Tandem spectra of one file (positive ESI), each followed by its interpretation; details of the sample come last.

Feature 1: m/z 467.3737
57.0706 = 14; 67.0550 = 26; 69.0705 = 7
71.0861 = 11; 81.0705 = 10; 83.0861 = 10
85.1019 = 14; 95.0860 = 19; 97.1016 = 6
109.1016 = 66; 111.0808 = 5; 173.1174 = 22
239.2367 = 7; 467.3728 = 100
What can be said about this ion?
Best ion formula, uncertain: C28H51O5+. RT = 827 s.
Peak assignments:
- 57.0706 = C4H9+
- 67.0550 = C5H7+
- 69.0705 = C5H9+
- 71.0861 = C5H11+
- 81.0705 = C6H9+
- 83.0861 = C6H11+
- 85.1019 = C6H13+
- 95.0860 = C7H11+
- 97.1016 = C7H13+
- 109.1016 = C8H13+
- 111.0808 = C7H11O+
- 173.1174 = C9H17O3+
- 239.2367 = C16H31O+
- 467.3728 = C28H51O5+ (precursor)

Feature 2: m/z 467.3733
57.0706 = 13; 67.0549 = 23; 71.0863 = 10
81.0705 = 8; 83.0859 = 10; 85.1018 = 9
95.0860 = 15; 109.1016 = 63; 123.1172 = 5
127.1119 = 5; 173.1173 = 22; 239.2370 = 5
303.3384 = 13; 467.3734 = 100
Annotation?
Best ion formula, uncertain: C28H51O5+. RT = 871 s.
Peak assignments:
- 57.0706 = C4H9+
- 67.0549 = C5H7+
- 71.0863 = C5H11+
- 81.0705 = C6H9+
- 83.0859 = C6H11+
- 85.1018 = C6H13+
- 95.0860 = C7H11+
- 109.1016 = C8H13+
- 123.1172 = C9H15+
- 127.1119 = C8H15O+
- 173.1173 = C9H17O3+
- 239.2370 = C16H31O+
- 467.3734 = C28H51O5+ (precursor)

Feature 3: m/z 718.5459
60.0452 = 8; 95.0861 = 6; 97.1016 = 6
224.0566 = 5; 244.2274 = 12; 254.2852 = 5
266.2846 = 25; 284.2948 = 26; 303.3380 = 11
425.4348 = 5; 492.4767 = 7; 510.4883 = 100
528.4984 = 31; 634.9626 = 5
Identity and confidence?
Likely formula C39H75NO10 ([M+H]+, ion C39H76NO10+). Likely class: Sphingolipids. RT = 838 s.
Ranked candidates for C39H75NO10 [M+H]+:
- CCCCCCCCCCCCCCCC(O)C(COC1OC(C(=O)OC)C(O)C(O)C1O)NC(=O)C(O)CCCCCCCCCCCC: 0.16
- not listed: 0.84
Peak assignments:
- 60.0452 = C2H6NO+
- 95.0861 = C7H11+
- 97.1016 = C7H13+
- 224.0566 = C10H10NO5+
- 244.2274 = C14H30NO2+
- 254.2852 = C17H36N+
- 266.2846 = C18H36N+
- 284.2948 = C18H38NO+
- 425.4348 = C28H57O2+
- 510.4883 = C32H64NO3+
- 528.4984 = C32H66NO4+

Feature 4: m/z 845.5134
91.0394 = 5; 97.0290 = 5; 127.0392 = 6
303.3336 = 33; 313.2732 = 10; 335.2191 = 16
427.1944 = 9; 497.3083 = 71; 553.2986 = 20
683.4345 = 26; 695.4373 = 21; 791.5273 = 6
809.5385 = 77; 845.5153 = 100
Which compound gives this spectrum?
Losses from the precursor: HCl to 809.5385. Small ions: 127.0392 C6H7O3+, 97.0290 C5H5O2+, 91.0394 C3H7O3+. RT = 884 s

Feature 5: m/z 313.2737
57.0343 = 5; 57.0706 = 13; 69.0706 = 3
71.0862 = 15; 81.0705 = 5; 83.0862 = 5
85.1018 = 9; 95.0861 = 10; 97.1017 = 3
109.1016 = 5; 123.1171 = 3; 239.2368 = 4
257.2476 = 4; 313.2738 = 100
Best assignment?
Probably MG 16:0, C19H38O4, as [M+H-H2O]+. RT = 844 s.
Peak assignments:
- 57.0343 = C3H5O+
- 57.0706 = C4H9+
- 69.0706 = C5H9+
- 71.0862 = C5H11+
- 81.0705 = C6H9+
- 83.0862 = C6H11+
- 85.1018 = C6H13+
- 95.0861 = C7H11+
- 97.1017 = C7H13+
- 109.1016 = C8H13+
- 123.1171 = C9H15+
- 239.2368 = C16H31O+
- 257.2476 = C16H33O2+
- 313.2738 = C19H37O3+ (precursor)

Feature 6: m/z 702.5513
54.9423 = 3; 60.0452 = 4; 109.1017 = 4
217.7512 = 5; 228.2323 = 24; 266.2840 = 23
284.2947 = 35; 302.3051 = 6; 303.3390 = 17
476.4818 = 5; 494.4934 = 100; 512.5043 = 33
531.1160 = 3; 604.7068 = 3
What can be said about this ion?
Likely formula C39H75NO9 ([M+H]+, ion C39H76NO9+). Likely class: Sphingolipids. RT = 850 s.
Peak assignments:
- 60.0452 = C2H6NO+
- 109.1017 = C8H13+
- 228.2323 = C14H30NO+
- 266.2840 = C18H36N+
- 284.2947 = C18H38NO+
- 302.3051 = C18H40NO2+
- 494.4934 = C32H64NO2+
- 512.5043 = C32H66NO3+

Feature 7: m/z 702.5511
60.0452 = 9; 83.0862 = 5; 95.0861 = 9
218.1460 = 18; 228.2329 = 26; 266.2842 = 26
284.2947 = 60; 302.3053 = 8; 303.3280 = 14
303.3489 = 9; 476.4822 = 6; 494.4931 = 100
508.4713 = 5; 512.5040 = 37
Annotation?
Likely formula C39H75NO9 ([M+H]+, ion C39H76NO9+). Likely class: Sphingolipids. RT = 857 s.
Peak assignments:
- 60.0452 = C2H6NO+
- 83.0862 = C6H11+
- 95.0861 = C7H11+
- 228.2329 = C14H30NO+
- 266.2842 = C18H36N+
- 284.2947 = C18H38NO+
- 302.3053 = C18H40NO2+
- 476.4822 = C32H62NO+
- 494.4931 = C32H64NO2+
- 512.5040 = C32H66NO3+

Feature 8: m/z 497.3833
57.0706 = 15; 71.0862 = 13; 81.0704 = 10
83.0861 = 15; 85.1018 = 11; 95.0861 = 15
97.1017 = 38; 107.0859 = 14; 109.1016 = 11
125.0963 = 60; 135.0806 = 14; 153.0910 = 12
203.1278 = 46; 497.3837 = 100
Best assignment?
Best ion formula, uncertain: C29H53O6+. RT = 892 s.
Peak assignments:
- 57.0706 = C4H9+
- 71.0862 = C5H11+
- 81.0704 = C6H9+
- 83.0861 = C6H11+
- 85.1018 = C6H13+
- 95.0861 = C7H11+
- 97.1017 = C7H13+
- 107.0859 = C8H11+
- 109.1016 = C8H13+
- 125.0963 = C8H13O+
- 135.0806 = C9H11O+
- 153.0910 = C9H13O2+
- 203.1278 = C10H19O4+
- 497.3837 = C29H53O6+ (precursor)

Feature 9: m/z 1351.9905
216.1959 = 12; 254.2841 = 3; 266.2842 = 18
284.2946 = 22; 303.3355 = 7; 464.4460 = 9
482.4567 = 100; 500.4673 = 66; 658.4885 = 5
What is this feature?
Likely formula C36H69NO10 ([2M+H]+, ion C72H139N2O20+). Another ion of the same compound would help confirm this. RT = 890 s.
Peak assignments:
- 216.1959 = C12H26NO2+
- 266.2842 = C18H36N+
- 284.2946 = C18H38NO+
- 464.4460 = C30H58NO2+
- 482.4567 = C30H60NO3+
- 500.4673 = C30H62NO4+

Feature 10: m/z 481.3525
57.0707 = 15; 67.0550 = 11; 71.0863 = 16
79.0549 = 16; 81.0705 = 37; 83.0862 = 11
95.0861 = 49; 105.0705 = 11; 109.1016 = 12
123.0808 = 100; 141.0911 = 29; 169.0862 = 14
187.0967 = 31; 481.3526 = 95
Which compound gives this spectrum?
Best ion formula, uncertain: C28H49O6+. RT = 824 s.
Peak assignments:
- 57.0707 = C4H9+
- 67.0550 = C5H7+
- 71.0863 = C5H11+
- 79.0549 = C6H7+
- 81.0705 = C6H9+
- 83.0862 = C6H11+
- 95.0861 = C7H11+
- 105.0705 = C8H9+
- 109.1016 = C8H13+
- 123.0808 = C8H11O+
- 141.0911 = C8H13O2+
- 169.0862 = C9H13O3+
- 187.0967 = C9H15O4+
- 481.3526 = C28H49O6+ (precursor)

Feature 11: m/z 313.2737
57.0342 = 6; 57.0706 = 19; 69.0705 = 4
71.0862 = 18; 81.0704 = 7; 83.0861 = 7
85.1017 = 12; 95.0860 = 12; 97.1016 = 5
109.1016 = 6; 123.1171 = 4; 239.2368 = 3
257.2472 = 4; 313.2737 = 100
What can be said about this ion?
Probably MG 16:0, C19H38O4, as [M+H-H2O]+. RT = 867 s.
Peak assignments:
- 57.0342 = C3H5O+
- 57.0706 = C4H9+
- 69.0705 = C5H9+
- 71.0862 = C5H11+
- 81.0704 = C6H9+
- 83.0861 = C6H11+
- 85.1017 = C6H13+
- 95.0860 = C7H11+
- 97.1016 = C7H13+
- 109.1016 = C8H13+
- 123.1171 = C9H15+
- 239.2368 = C16H31O+
- 257.2472 = C16H33O2+
- 313.2737 = C19H37O3+ (precursor)

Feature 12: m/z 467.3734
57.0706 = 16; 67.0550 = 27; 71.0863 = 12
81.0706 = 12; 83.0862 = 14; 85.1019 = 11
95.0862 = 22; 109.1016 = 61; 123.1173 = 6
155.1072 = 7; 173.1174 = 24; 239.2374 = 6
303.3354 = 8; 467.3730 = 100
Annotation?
Best ion formula, uncertain: C28H51O5+. RT = 854 s.
Peak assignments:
- 57.0706 = C4H9+
- 67.0550 = C5H7+
- 71.0863 = C5H11+
- 81.0706 = C6H9+
- 83.0862 = C6H11+
- 85.1019 = C6H13+
- 95.0862 = C7H11+
- 109.1016 = C8H13+
- 123.1173 = C9H15+
- 155.1072 = C9H15O2+
- 173.1174 = C9H17O3+
- 239.2374 = C16H31O+
- 467.3730 = C28H51O5+ (precursor)

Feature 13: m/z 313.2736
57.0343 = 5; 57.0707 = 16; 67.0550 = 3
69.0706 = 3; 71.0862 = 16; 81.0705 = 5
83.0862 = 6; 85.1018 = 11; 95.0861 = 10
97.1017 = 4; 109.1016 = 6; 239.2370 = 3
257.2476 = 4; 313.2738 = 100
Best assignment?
Probably MG 16:0, C19H38O4, as [M+H-H2O]+. RT = 892 s.
Peak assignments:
- 57.0343 = C3H5O+
- 57.0707 = C4H9+
- 67.0550 = C5H7+
- 69.0706 = C5H9+
- 71.0862 = C5H11+
- 81.0705 = C6H9+
- 83.0862 = C6H11+
- 85.1018 = C6H13+
- 95.0861 = C7H11+
- 97.1017 = C7H13+
- 109.1016 = C8H13+
- 239.2370 = C16H31O+
- 257.2476 = C16H33O2+
- 313.2738 = C19H37O3+ (precursor)

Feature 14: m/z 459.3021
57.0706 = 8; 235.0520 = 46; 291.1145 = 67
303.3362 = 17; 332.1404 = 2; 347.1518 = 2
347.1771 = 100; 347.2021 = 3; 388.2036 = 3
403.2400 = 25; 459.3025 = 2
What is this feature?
Best ion formula, uncertain: C28H44O3P+. Likely class: Benzene and substituted derivatives. RT = 893 s.
Ranked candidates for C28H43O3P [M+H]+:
- bis(2,4-ditert-butylphenyl) hydrogen phosphite, CC(C)(C)c1ccc(OP(O)Oc2ccc(C(C)(C)C)cc2C(C)(C)C)c(C(C)(C)C)c1: 0.45
- not listed: 0.55
Peak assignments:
- 57.0706 = C4H9+
- 235.0520 = C12H12O3P+
- 291.1145 = C16H20O3P+
- 347.1771 = C20H28O3P+
- 403.2400 = C24H36O3P+
- 459.3025 = C28H44O3P+ (precursor)

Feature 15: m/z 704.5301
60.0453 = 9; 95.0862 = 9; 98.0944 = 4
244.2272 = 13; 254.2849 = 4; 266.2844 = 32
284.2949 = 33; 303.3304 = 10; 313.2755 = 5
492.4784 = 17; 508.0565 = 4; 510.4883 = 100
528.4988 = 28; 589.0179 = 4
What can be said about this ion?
[M+H]+ of C38H73NO10; a weak lead is Alpha-Galactouronosylceramide II, CCCCCCCCCCCCCCCC(O)C(COC1OC(C(=O)O)C(O)C(O)C1O)NC(=O)C(O)CCCCCCCCCCCC or something close to it. Likely class: Sphingolipids. RT = 832 s.
Ranked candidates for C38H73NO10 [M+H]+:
- Alpha-Galactouronosylceramide II, CCCCCCCCCCCCCCCC(O)C(COC1OC(C(=O)O)C(O)C(O)C1O)NC(=O)C(O)CCCCCCCCCCCC: 0.67
- not listed: 0.33
Peak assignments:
- 60.0453 = C2H6NO+
- 95.0862 = C7H11+
- 244.2272 = C14H30NO2+
- 254.2849 = C17H36N+
- 266.2844 = C18H36N+
- 284.2949 = C18H38NO+
- 313.2755 = C19H37O3+
- 492.4784 = C32H62NO2+
- 510.4883 = C32H64NO3+
- 528.4988 = C32H66NO4+

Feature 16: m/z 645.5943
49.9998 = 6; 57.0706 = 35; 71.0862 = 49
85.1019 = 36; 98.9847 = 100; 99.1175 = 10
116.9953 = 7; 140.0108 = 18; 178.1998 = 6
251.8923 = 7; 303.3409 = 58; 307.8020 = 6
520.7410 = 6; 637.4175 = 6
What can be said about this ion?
Best ion formula, uncertain: C39H82O4P+. Likely class: Organic phosphoric acids and derivatives. RT = 898 s.
Ranked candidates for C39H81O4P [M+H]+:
- tris(11-methyldodecyl) phosphate, CC(C)CCCCCCCCCCOP(=O)(OCCCCCCCCCCC(C)C)OCCCCCCCCCCC(C)C: 0.09
- tritridecyl phosphate, CCCCCCCCCCCCCOP(=O)(OCCCCCCCCCCCCC)OCCCCCCCCCCCCC: 0.06
- not listed: 0.85
Peak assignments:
- 57.0706 = C4H9+
- 71.0862 = C5H11+
- 85.1019 = C6H13+
- 98.9847 = H4O4P+
- 99.1175 = C7H15+

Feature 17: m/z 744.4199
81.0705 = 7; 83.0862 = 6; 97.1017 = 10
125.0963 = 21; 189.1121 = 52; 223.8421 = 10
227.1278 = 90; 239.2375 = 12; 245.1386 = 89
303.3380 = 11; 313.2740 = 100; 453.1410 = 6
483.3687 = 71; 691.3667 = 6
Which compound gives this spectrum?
A weak lead: SQDG 25:1;O2, C34H62O14S, [M+NH4]+. RT = 840 s.
Peak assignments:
- 81.0705 = C6H9+
- 83.0862 = C6H11+
- 97.1017 = C7H13+
- 125.0963 = C8H13O+
- 189.1121 = C9H17O4+
- 227.1278 = C12H19O4+
- 239.2375 = C16H31O+
- 245.1386 = C12H21O5+
- 313.2740 = C19H37O3+
- 483.3687 = C28H51O6+

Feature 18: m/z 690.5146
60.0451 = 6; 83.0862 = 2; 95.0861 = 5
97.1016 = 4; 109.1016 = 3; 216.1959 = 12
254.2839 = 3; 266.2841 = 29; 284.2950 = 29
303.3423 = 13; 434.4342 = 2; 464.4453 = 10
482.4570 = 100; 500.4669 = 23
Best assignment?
Probably HexCer 31:1;O4, C37H71NO10, as [M+H]+. RT = 899 s.
Peak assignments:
- 60.0451 = C2H6NO+
- 95.0861 = C7H11+
- 97.1016 = C7H13+
- 216.1959 = C12H26NO2+
- 266.2841 = C18H36N+
- 284.2950 = C18H38NO+
- 482.4570 = C30H60NO3+
- 500.4669 = C30H62NO4+

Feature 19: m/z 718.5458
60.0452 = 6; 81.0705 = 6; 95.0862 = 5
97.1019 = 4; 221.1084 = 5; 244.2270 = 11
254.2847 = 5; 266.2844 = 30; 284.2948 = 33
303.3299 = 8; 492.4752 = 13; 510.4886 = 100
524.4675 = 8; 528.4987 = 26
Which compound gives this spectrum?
Likely formula C39H75NO10 ([M+H]+, ion C39H76NO10+). Likely class: Sphingolipids. RT = 826 s.
Ranked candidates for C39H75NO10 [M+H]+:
- CCCCCCCCCCCCCCCC(O)C(COC1OC(C(=O)OC)C(O)C(O)C1O)NC(=O)C(O)CCCCCCCCCCCC: 0.16
- not listed: 0.84
Peak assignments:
- 60.0452 = C2H6NO+
- 81.0705 = C6H9+
- 95.0862 = C7H11+
- 244.2270 = C14H30NO2+
- 254.2847 = C17H36N+
- 266.2844 = C18H36N+
- 284.2948 = C18H38NO+
- 510.4886 = C32H64NO3+
- 524.4675 = C32H62NO4+
- 528.4987 = C32H66NO4+

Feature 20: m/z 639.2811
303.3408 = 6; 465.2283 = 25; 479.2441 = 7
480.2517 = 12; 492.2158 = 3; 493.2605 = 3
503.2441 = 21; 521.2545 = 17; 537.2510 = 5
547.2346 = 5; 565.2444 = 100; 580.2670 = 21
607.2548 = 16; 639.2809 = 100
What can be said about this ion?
Best ion formula, uncertain: C36H39N4O7+. RT = 827 s.
Peak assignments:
- 537.2510 = C32H33N4O4+
- 547.2346 = C33H31N4O4+
- 565.2444 = C33H33N4O5+
- 607.2548 = C35H35N4O6+
- 639.2809 = C36H39N4O7+ (precursor)

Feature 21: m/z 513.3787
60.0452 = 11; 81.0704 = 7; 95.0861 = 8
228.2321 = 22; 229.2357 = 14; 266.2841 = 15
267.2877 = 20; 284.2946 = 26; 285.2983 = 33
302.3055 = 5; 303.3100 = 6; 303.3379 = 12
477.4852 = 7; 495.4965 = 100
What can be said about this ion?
Small ions: 95.0861 C7H11+, 81.0704 C6H9+. RT = 845 s

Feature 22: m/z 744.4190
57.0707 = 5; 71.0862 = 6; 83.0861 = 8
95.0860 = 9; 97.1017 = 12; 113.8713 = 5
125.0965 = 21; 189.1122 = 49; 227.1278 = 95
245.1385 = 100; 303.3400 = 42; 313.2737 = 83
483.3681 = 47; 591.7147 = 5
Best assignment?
A weak lead: SQDG 25:1;O2, C34H62O14S, [M+NH4]+. RT = 833 s.
Peak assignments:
- 57.0707 = C4H9+
- 71.0862 = C5H11+
- 83.0861 = C6H11+
- 95.0860 = C7H11+
- 97.1017 = C7H13+
- 125.0965 = C8H13O+
- 189.1122 = C9H17O4+
- 227.1278 = C12H19O4+
- 245.1385 = C12H21O5+
- 313.2737 = C19H37O3+

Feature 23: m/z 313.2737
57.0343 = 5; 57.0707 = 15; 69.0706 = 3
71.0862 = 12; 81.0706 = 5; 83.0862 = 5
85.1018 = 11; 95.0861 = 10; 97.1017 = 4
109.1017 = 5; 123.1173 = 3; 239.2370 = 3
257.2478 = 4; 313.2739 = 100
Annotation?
Probably MG 16:0, C19H38O4, as [M+H-H2O]+. RT = 825 s.
Peak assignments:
- 57.0343 = C3H5O+
- 57.0707 = C4H9+
- 69.0706 = C5H9+
- 71.0862 = C5H11+
- 81.0706 = C6H9+
- 83.0862 = C6H11+
- 85.1018 = C6H13+
- 95.0861 = C7H11+
- 97.1017 = C7H13+
- 109.1017 = C8H13+
- 123.1173 = C9H15+
- 239.2370 = C16H31O+
- 257.2478 = C16H33O2+
- 313.2739 = C19H37O3+ (precursor)

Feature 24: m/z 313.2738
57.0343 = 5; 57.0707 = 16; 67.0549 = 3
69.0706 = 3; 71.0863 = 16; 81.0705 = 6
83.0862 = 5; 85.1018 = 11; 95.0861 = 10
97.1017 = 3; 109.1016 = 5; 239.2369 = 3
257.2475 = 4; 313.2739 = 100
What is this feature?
Probably MG 16:0, C19H38O4, as [M+H-H2O]+. RT = 837 s.
Peak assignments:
- 57.0343 = C3H5O+
- 57.0707 = C4H9+
- 67.0549 = C5H7+
- 69.0706 = C5H9+
- 71.0863 = C5H11+
- 81.0705 = C6H9+
- 83.0862 = C6H11+
- 85.1018 = C6H13+
- 95.0861 = C7H11+
- 97.1017 = C7H13+
- 109.1016 = C8H13+
- 239.2369 = C16H31O+
- 257.2475 = C16H33O2+
- 313.2739 = C19H37O3+ (precursor)

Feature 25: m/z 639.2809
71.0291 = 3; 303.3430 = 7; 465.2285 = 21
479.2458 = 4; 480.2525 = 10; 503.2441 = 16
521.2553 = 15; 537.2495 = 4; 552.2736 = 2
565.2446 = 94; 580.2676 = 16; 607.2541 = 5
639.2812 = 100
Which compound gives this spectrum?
Best ion formula, uncertain: C36H39N4O7+. RT = 833 s.
Peak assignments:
- 479.2458 = C30H31N4O2+
- 537.2495 = C32H33N4O4+
- 565.2446 = C33H33N4O5+
- 580.2676 = C34H36N4O5+•
- 639.2812 = C36H39N4O7+ (precursor)

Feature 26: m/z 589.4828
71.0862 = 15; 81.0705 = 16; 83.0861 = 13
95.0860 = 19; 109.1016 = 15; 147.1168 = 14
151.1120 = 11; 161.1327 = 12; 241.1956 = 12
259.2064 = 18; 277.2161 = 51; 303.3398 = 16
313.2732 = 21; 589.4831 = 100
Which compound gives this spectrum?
Likely formula C37H64O5 ([M+H]+, ion C37H65O5+). Likely class: Glycerolipids. RT = 873 s.
Peak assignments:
- 71.0862 = C5H11+
- 81.0705 = C6H9+
- 83.0861 = C6H11+
- 95.0860 = C7H11+
- 109.1016 = C8H13+
- 147.1168 = C11H15+
- 151.1120 = C10H15O+
- 161.1327 = C12H17+
- 241.1956 = C18H25+
- 259.2064 = C18H27O+
- 277.2161 = C18H29O2+
- 589.4831 = C37H65O5+ (precursor)

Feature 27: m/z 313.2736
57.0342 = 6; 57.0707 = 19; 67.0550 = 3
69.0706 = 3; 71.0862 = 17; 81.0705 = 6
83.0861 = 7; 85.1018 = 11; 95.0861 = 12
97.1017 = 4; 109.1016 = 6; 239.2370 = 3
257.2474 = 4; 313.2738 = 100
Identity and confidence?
Probably MG 16:0, C19H38O4, as [M+H-H2O]+. RT = 830 s.
Peak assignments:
- 57.0342 = C3H5O+
- 57.0707 = C4H9+
- 67.0550 = C5H7+
- 69.0706 = C5H9+
- 71.0862 = C5H11+
- 81.0705 = C6H9+
- 83.0861 = C6H11+
- 85.1018 = C6H13+
- 95.0861 = C7H11+
- 97.1017 = C7H13+
- 109.1016 = C8H13+
- 239.2370 = C16H31O+
- 257.2474 = C16H33O2+
- 313.2738 = C19H37O3+ (precursor)

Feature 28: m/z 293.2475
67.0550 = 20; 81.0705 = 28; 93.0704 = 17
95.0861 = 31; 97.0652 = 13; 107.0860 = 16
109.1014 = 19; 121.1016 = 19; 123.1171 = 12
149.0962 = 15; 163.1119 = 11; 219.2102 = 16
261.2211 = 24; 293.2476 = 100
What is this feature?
A weak lead: FA 18:3 methyl ester, C19H32O2, [M+H]+. RT = 825 s.
Peak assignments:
- 67.0550 = C5H7+
- 81.0705 = C6H9+
- 93.0704 = C7H9+
- 95.0861 = C7H11+
- 97.0652 = C6H9O+
- 107.0860 = C8H11+
- 109.1014 = C8H13+
- 121.1016 = C9H13+
- 123.1171 = C9H15+
- 149.0962 = C10H13O+
- 163.1119 = C11H15O+
- 219.2102 = C16H27+
- 261.2211 = C18H29O+
- 293.2476 = C19H33O2+ (precursor)

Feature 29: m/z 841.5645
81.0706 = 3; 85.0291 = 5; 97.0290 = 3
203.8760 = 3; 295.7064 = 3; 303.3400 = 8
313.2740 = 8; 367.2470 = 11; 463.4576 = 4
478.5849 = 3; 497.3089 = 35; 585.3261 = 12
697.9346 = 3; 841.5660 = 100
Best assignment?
Small ions: 97.0290 C5H5O2+, 85.0291 C4H5O2+, 81.0706 C6H9+. RT = 843 s

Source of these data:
Listed for the study as a whole: Synechococcus, environmental samples
Acquired on: Orbitrap QExactive HF
Preparation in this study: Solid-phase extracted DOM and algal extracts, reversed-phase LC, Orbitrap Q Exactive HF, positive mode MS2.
Material: algal extract
Project: DOM Interlab-LCMS 2021 - lab15
